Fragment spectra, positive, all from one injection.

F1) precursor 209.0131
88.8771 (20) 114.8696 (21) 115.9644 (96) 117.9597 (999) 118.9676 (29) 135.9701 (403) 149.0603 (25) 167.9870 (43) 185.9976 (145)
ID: Likely inorganic or metal-containing ion. Retention 8.7 min.

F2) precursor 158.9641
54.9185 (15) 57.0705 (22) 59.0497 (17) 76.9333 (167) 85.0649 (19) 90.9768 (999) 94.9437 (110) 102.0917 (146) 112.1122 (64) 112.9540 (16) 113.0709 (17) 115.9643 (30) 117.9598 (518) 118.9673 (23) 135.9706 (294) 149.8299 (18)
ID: Likely inorganic or metal-containing ion. Retention 8.8 min.

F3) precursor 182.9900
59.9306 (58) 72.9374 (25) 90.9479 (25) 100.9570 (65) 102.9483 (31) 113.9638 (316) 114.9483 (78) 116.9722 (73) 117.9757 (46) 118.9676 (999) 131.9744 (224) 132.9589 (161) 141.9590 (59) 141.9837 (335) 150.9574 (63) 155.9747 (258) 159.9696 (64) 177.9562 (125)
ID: Likely inorganic or metal-containing ion. Retention 8.9 min.

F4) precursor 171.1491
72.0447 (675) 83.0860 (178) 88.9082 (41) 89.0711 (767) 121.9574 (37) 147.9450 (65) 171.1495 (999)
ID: Ion C9H19N2O+, likely [M+H]+ of C9H18N2O; structure open. Retention 8.9 min.
Candidates for C9H18N2O [M+H]+, with the chance of each: 3-Cyclohexyl-1,1-dimethylurea, CN(C)C(=O)NC1CCCCC1 0.28; something else 0.72
Peak assignments: 72.0447 = C3H6NO+ loss of C6H13N; 83.0860 = C6H11+ loss of C3H8N2O; 89.0711 = C3H9N2O+ loss of C6H10; 171.1495 = precursor

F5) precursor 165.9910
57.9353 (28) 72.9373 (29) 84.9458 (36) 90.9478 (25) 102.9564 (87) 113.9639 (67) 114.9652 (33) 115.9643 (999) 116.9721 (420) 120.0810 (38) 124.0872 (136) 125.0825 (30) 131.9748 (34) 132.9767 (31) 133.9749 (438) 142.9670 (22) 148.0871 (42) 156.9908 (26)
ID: Likely inorganic or metal-containing ion. Retention 8.9 min.

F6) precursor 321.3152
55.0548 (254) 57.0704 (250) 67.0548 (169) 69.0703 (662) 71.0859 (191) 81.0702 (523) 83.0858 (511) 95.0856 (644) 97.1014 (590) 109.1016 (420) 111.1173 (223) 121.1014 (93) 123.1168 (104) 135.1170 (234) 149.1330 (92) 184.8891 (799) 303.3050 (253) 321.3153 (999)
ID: Ion formula C22H41O+; adduct and structure open. Retention 8.9 min.
Peak assignments: 55.0548 = C4H7+; 57.0704 = C4H9+; 67.0548 = C5H7+; 69.0703 = C5H9+; 71.0859 = C5H11+; 81.0702 = C6H9+; 83.0858 = C6H11+; 95.0856 = C7H11+; 97.1014 = C7H13+; 109.1016 = C8H13+; 111.1173 = C8H15+; 121.1014 = C9H13+; 123.1168 = C9H15+; 135.1170 = C10H15+; 149.1330 = C11H17+; 303.3050 = C22H39+ loss of H2O; 321.3153 = precursor

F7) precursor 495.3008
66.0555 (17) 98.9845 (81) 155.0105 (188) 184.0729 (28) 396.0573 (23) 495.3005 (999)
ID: Ion formula C29H45NaO3P+; adduct and structure open. This ion alone may not settle the call. Retention 8.9 min.

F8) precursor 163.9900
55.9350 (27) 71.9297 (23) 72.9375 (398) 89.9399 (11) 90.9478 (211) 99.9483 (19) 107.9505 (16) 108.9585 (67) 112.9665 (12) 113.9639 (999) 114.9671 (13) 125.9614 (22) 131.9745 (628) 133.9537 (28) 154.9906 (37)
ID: Likely inorganic or metal-containing ion. Retention 9.0 min.

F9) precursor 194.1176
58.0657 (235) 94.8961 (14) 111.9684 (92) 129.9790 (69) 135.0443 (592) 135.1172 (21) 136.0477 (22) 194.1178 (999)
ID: [M]+ of C11H16NO2; best candidate, uncertain: (4-carboxyphenyl)methyl-trimethylazanium, C[N+](C)(C)Cc1ccc(C(=O)O)cc1. Retention 9.0 min.
Candidates for C11H16NO2 [M]+, with the chance of each: (4-carboxyphenyl)methyl-trimethylazanium, C[N+](C)(C)Cc1ccc(C(=O)O)cc1 0.58; (3-carboxyphenyl)methyl-trimethylazanium, C[N+](C)(C)Cc1cccc(C(=O)O)c1 0.06; something else 0.36
Peak assignments: 58.0657 = C3H8N+; 135.0443 = C8H7O2+ loss of C3H9N; 194.1178 = precursor

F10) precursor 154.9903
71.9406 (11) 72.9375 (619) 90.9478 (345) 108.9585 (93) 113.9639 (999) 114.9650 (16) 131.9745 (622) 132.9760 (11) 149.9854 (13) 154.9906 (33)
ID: Likely inorganic or metal-containing ion. Retention 9.0 min.

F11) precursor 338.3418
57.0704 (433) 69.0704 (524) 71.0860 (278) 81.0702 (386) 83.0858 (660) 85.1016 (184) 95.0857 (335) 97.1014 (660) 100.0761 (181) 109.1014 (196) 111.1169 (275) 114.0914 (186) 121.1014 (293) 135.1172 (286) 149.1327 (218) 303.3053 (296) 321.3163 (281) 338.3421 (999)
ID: Ion C22H44NO+, likely [M+H]+ of C22H43NO; structure open. Likely class: Fatty Acyls. Retention 9.1 min.
Peak assignments: 57.0704 = C4H9+; 69.0704 = C5H9+; 71.0860 = C5H11+; 81.0702 = C6H9+; 83.0858 = C6H11+; 85.1016 = C6H13+; 95.0857 = C7H11+; 97.1014 = C7H13+; 100.0761 = C5H10NO+; 109.1014 = C8H13+; 111.1169 = C8H15+; 114.0914 = C6H12NO+; 121.1014 = C9H13+; 135.1172 = C10H15+; 149.1327 = C11H17+; 303.3053 = C22H39+ loss of H2O + NH3; 321.3163 = C22H41O+ loss of NH3; 338.3421 = precursor

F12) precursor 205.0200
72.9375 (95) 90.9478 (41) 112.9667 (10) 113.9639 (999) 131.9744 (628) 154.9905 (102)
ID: Likely inorganic or metal-containing ion. Retention 9.1 min.

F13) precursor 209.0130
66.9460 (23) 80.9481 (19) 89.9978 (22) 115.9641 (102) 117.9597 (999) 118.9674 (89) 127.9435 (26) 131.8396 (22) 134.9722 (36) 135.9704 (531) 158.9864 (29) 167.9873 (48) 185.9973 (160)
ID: Likely inorganic or metal-containing ion. Retention 9.2 min.

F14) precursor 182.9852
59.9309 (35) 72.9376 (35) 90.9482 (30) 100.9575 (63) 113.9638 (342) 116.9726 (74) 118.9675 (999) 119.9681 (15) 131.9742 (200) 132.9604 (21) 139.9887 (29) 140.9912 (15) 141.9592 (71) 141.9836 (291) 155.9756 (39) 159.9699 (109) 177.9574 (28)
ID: Likely inorganic or metal-containing ion. Retention 9.4 min.

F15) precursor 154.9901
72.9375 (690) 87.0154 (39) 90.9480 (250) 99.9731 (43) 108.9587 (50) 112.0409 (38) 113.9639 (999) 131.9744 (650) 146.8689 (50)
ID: Likely inorganic or metal-containing ion. Retention 9.6 min.

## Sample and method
Organism or sample type: Mus musculus
Mass spectrometer: Q Exactive
This injection: method: reverse phase C18, positive ESI, Q Exactive; extract: methanol-water (1:1); material: caecum
Dataset: ABX 3D Mouse Plates 1-16
